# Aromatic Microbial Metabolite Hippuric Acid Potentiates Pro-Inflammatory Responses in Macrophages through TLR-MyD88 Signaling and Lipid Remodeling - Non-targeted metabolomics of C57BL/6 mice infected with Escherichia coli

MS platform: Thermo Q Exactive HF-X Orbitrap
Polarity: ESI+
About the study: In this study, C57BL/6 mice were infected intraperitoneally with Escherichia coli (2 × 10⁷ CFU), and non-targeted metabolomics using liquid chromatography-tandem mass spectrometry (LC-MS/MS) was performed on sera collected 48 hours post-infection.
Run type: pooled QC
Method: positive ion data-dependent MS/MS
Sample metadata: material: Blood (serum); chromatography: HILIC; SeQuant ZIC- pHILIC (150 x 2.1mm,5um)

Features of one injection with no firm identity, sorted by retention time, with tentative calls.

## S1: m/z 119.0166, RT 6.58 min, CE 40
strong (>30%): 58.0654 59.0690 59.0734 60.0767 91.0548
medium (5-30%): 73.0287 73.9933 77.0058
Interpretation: Small ions: 73.0287 C3H5O2+. The spectrum may be mixed.

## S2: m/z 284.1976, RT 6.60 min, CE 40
strong (>30%): 239.1398 [C12H19N2O3+ (C2H7N lost)]
medium (5-30%): 60.0812 [C3H10N+] 89.0602 193.1339 [C11H17N2O+ (C3H9NO2 lost)] 210.1318 221.1288 [C12H17N2O2+ (C2H9NO lost)] 272.1491
Interpretation: Best ion formula, uncertain: C14H26N3O3+. Estimated probability 0.57.

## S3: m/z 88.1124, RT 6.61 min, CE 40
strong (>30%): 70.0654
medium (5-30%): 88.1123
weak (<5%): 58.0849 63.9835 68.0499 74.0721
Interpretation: Best ion formula, uncertain: C5H14N+. The spectrum may be mixed.

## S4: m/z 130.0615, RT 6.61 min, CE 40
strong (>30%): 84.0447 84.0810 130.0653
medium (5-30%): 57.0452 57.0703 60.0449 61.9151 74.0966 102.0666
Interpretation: Best ion formula, uncertain: C4H8N3O2+. The spectrum may be mixed.

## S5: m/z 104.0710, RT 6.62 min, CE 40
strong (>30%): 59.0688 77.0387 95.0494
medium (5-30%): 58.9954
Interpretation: Best ion formula, uncertain: C4H10NO2+. Some main peaks are unassigned, so the spectrum may be mixed.

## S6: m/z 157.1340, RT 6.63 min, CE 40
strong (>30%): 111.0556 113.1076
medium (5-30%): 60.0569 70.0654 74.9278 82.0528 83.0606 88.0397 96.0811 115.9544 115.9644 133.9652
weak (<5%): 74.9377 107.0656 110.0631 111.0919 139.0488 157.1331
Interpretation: Ion formula C8H17N2O+; adduct and structure open. This ion alone may not settle the call. Some main peaks are unassigned, so the spectrum may be mixed. The spectrum may be mixed.

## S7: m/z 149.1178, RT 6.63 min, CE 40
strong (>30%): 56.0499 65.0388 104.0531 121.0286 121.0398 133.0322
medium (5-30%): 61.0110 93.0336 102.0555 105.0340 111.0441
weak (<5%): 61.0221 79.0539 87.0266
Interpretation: Not annotated. The spectrum may be mixed.

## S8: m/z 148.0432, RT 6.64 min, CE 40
strong (>30%): 74.0062 [C2H4NS+ (C3H6O2 lost)] 120.0118 [C3H6NO2S+ (C2H4 lost)] 121.0287 148.0431 [precursor]
medium (5-30%): 65.0389 [C5H5+ (H5NO2S lost)] 93.0340 102.0013 [C3H4NOS+ (C2H6O lost)] 121.0396
Interpretation: Best ion formula, uncertain: C5H10NO2S+. This ion alone may not settle the call. Estimated probability 0.79.

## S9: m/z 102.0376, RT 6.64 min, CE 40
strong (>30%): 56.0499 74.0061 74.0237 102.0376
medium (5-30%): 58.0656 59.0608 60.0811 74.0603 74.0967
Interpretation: Neutral losses: C2H4 to 74.0061. Small ions: 56.0499 C3H6N+. The spectrum may be mixed.

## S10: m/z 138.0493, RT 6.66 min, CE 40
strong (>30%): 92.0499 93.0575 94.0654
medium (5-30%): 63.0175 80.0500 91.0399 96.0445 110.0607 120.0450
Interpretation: Best ion formula, uncertain: C5H5N4O+. The selected precursor is its M+1 isotope peak. The spectrum may be mixed.

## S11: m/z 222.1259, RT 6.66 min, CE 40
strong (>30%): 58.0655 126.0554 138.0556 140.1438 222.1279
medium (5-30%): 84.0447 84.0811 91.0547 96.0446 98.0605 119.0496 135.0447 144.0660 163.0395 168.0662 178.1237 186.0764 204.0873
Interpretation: Small ions: 140.1438 C9H18N+, 138.0556 C7H8NO2+, 126.0554 C6H8NO2+, 98.0605 C5H8NO+, 96.0446 C5H6NO+, 91.0547 C7H7+, 84.0811 C5H10N+, 84.0447 C4H6NO+, 58.0655 C3H8N+. The spectrum may be mixed.

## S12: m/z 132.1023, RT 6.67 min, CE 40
strong (>30%): 86.0968 [C5H12N+ (CH2O2 lost)]
medium (5-30%): 61.0110 87.0264 122.9265
Interpretation: C6H14NO2+; most likely C6H13NO2 as [M+H]+. No structure assigned. Likely class: Carboxylic acids and derivatives. Estimated probability 0.86.
Chance of each structure for C6H13NO2 [M+H]+: Isoleucine, CCC(C)C(N)C(=O)O: 0.30; Leucine, CC(C)CC(N)C(=O)O: 0.06; not listed: 0.64

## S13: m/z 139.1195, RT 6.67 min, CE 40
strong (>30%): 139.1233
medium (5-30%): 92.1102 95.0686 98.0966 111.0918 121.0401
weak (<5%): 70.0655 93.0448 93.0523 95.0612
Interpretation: Unassigned. The spectrum may be mixed.

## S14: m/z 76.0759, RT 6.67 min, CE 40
strong (>30%): 58.0655 [C3H8N+ (H2O lost)] 59.0733 76.0759 [precursor]
weak (<5%): 50.5316 61.4870 69.3397
Interpretation: Trimethylamine N-oxide, C[N+](C)(C)[O-]; C3H9NO, [M+H]+. No standard was run. Likely class: Organonitrogen compounds. Estimated probability 0.90.
Chance of each structure for C3H9NO [M+H]+: Trimethylamine N-oxide, C[N+](C)(C)[O-]: 0.90; not listed: 0.10

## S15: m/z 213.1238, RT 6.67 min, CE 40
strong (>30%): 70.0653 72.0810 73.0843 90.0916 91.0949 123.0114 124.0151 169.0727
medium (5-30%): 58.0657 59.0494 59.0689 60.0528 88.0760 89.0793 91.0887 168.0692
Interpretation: Best ion formula, uncertain: C10H17N2O3+. This spectrum alone may not be enough to confirm it. The spectrum may be mixed.

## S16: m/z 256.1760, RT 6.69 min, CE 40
strong (>30%): 89.0600 [C4H9O2+ from *CCOCCO] 133.0862 [C6H13O3+ from *CCOCCOCCO] 212.0956 239.1499 [C10H23O6+ (NH3 lost)]
medium (5-30%): 55.0541 [C4H7+] 193.1339 247.0189
Interpretation: Likely pentaethylene glycol, OCCOCCOCCOCCOCCO (C10H22O6, [M+NH4]+). Likely class: Organooxygen compounds. This scan alone may not settle the call. Estimated probability 0.85.
Chance of each structure for C10H22O6 [M+NH4]+: pentaethylene glycol, OCCOCCOCCOCCOCCO: 0.85; not listed: 0.15

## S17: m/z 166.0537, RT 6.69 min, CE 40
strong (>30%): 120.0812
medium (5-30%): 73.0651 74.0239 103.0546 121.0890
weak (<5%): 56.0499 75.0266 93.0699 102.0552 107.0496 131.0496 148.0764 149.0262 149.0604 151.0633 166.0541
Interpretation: Best ion formula, uncertain: C5H12NO3S+. The spectrum may be mixed.

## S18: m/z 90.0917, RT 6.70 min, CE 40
strong (>30%): 72.0810 [C4H10N+ (H2O lost)] 90.0916 [precursor]
medium (5-30%): 70.0655
Interpretation: Ion formula C4H12NO+; adduct and structure open. Likely class: Organonitrogen compounds. May be an in-source fragment. Estimated probability 1.00.

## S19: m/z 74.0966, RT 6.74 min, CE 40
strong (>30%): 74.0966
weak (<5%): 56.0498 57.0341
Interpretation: Ion formula C4H12N+; adduct and structure open.

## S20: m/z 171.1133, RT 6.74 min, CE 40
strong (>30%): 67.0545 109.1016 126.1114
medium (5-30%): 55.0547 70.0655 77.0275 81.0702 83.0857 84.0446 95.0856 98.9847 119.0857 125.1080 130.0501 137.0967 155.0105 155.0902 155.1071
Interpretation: Ion formula C8H15N2O2+; adduct and structure open.

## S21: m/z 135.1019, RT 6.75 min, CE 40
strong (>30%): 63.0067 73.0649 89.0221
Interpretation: C6H15O3+; most likely C6H14O3 as [M+H]+. No structure assigned.

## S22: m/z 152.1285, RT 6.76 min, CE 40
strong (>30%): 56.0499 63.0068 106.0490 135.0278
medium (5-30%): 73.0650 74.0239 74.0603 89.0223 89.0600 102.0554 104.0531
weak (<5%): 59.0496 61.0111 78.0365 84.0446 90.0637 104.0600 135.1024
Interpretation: Ion formula C6H18NO3+; adduct and structure open. Some main peaks are unassigned, so the spectrum may be mixed. The spectrum may be mixed.

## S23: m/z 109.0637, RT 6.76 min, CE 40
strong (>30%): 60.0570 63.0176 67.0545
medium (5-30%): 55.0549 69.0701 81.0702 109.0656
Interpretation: Best ion formula, uncertain: C7H9O+.

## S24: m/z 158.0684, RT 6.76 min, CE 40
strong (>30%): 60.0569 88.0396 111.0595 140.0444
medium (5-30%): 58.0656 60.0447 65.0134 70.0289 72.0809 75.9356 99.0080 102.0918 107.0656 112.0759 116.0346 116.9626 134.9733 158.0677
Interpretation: Small ions: 116.0346 C4H6NO3+, 112.0759 C6H10NO+, 99.0080 C4H3O3+, 88.0396 C3H6NO2+. The spectrum may be mixed.

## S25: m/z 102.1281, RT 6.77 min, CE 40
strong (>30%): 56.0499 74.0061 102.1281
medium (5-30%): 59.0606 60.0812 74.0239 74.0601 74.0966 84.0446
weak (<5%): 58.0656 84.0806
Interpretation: Best ion formula, uncertain: C6H16N+. The spectrum may be mixed.
